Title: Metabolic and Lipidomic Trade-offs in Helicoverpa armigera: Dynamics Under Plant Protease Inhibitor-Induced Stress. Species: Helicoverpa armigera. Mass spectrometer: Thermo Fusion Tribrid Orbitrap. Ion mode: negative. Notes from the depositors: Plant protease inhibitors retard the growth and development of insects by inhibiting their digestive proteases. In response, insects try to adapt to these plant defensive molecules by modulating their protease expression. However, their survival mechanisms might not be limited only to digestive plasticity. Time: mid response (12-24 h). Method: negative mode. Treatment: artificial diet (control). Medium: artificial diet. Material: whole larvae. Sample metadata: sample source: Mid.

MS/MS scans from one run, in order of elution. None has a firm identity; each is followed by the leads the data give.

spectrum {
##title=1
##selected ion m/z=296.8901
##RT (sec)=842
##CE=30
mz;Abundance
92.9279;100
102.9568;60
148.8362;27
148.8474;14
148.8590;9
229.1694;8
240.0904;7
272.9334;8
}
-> Likely inorganic or metal-containing ion. The spectrum may be mixed.

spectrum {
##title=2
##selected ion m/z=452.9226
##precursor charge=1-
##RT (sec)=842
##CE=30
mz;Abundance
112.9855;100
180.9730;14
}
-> Likely salt cluster ion: C7H7O14Na6-.

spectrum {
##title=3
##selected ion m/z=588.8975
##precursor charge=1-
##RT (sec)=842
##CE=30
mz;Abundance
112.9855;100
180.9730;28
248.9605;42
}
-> Likely inorganic or metal-containing ion.

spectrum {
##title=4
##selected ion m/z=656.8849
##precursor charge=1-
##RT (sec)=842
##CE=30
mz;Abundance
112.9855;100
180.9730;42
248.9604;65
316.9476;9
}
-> Likely inorganic or metal-containing ion.

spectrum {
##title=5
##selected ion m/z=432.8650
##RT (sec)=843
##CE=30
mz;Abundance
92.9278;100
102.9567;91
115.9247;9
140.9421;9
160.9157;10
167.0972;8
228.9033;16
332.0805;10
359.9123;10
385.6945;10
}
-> Likely inorganic or metal-containing ion.

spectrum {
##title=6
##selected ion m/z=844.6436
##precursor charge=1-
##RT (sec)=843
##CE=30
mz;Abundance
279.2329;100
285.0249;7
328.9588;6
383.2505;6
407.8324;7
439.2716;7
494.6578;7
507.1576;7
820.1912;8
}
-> A weak lead: PC O-38:2, C46H90NO7P, [M+HCOO]-.
Peak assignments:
- 279.2329 C18H31O2-

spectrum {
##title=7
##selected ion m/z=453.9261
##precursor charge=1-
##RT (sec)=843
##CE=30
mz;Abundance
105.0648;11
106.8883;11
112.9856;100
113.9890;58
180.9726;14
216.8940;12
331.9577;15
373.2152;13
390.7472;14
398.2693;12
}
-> Likely inorganic or metal-containing ion.

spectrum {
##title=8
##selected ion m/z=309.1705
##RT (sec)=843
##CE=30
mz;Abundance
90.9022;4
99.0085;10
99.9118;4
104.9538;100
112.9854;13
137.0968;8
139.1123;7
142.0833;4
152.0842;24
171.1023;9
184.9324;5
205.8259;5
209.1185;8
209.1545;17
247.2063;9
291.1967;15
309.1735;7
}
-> Best ion formula, uncertain: C17H25O5-. The call may need more than this one scan. Much of the strong signal is not assigned to this ion. The spectrum may be mixed.

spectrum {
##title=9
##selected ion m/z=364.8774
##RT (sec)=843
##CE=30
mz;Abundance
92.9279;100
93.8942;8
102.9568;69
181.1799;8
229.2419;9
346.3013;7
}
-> Likely inorganic or metal-containing ion.

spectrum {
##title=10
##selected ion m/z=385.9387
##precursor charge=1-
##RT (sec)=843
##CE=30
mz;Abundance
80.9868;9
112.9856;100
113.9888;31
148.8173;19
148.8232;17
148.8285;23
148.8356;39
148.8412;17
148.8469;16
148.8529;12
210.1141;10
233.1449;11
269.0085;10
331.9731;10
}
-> Likely inorganic or metal-containing ion.

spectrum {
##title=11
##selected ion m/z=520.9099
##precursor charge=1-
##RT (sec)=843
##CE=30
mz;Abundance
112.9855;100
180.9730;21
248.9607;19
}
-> Likely inorganic or metal-containing ion.

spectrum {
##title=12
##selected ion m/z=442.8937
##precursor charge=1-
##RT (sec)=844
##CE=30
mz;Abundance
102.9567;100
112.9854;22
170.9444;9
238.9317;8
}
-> Likely inorganic or metal-containing ion.

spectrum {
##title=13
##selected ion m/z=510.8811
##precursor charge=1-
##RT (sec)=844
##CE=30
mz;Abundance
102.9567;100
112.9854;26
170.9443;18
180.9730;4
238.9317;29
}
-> Likely inorganic or metal-containing ion.

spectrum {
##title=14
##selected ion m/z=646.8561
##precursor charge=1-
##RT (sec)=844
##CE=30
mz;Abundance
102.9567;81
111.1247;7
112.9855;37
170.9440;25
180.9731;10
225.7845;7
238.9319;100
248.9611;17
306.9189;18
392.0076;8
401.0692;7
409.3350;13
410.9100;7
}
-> Likely inorganic or metal-containing ion.

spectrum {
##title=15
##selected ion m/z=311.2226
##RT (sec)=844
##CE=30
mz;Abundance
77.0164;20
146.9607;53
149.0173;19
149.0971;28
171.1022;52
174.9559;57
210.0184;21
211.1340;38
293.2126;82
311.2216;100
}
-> Best ion formula, uncertain: C18H31O4-.
Peak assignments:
- 149.0971 C10H13O-
- 171.1022 C9H15O3-
- 211.1340 C12H19O3-
- 293.2126 C18H29O3- (H2O lost)
- 311.2216 precursor

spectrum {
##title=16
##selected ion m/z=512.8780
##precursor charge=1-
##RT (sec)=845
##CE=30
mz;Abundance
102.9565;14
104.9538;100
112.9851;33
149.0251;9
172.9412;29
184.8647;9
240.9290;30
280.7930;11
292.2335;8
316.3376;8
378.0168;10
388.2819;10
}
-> Likely inorganic or metal-containing ion.

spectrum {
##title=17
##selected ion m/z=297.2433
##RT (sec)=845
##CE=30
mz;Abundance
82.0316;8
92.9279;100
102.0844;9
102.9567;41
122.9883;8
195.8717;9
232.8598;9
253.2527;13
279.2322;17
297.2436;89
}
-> Likely inorganic or metal-containing ion. The spectrum may be mixed.

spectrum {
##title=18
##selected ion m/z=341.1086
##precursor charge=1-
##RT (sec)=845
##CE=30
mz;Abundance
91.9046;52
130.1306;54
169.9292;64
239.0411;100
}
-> Best ion formula, uncertain: C12H21O11-. Much of the strong signal is not assigned to this ion. The spectrum may be mixed.

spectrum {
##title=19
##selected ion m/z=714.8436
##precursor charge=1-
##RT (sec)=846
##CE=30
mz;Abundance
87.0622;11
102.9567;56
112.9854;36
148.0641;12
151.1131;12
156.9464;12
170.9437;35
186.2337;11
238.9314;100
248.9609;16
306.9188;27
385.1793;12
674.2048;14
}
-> Likely salt cluster ion: C10H10O20ClNa10-.

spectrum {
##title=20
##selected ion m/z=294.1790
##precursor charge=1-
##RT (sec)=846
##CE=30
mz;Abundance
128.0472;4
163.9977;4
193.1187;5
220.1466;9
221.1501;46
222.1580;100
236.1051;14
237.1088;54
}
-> Composition C17H25O4-; not identified further. What was isolated is the M+1 isotope of that ion.

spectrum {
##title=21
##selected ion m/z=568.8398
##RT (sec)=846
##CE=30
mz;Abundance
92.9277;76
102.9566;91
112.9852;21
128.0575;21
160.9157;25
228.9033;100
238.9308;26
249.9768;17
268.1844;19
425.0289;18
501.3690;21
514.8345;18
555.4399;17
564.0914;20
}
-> Likely inorganic or metal-containing ion.

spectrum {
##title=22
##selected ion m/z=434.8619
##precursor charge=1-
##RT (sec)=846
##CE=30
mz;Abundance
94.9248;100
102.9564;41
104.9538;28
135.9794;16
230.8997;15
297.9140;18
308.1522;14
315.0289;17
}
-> Likely inorganic or metal-containing ion.

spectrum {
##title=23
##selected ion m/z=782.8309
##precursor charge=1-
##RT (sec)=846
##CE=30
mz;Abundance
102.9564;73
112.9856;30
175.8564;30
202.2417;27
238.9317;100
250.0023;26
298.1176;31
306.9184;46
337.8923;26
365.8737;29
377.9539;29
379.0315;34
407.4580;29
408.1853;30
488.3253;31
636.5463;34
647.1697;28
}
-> Likely salt cluster ion: C11H11O22ClNa11-. This scan alone may not settle the call.

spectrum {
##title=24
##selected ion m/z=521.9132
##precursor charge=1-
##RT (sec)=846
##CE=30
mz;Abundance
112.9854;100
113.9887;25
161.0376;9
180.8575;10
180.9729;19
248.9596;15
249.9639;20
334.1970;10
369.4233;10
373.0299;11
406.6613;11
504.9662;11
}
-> Likely inorganic or metal-containing ion.

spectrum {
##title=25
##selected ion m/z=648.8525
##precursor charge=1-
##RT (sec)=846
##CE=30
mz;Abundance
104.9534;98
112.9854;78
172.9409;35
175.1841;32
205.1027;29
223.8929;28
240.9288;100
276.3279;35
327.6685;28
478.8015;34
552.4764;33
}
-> Likely inorganic or metal-containing ion.
